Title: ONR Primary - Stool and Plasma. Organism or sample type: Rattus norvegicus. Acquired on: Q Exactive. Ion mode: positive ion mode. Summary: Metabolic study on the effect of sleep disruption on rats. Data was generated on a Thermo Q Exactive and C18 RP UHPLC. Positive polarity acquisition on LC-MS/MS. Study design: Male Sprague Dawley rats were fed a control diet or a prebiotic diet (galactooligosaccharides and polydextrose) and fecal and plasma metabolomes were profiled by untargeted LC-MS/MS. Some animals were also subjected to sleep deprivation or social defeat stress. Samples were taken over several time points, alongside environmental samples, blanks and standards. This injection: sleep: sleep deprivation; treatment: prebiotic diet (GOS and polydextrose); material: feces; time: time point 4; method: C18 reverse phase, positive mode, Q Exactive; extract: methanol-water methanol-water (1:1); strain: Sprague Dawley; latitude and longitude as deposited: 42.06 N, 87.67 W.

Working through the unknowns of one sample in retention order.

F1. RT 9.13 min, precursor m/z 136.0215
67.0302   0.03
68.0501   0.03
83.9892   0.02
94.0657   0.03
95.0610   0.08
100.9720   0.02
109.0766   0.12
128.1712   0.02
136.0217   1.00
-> Unknown.

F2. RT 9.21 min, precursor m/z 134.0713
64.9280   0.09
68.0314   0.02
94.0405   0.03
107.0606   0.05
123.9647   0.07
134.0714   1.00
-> The ion is C7H8N3+. A better scan would help confirm this.

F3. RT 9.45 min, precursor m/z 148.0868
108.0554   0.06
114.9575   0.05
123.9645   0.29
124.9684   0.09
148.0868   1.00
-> Tentative composition C8H10N3+. A better scan would help confirm this.
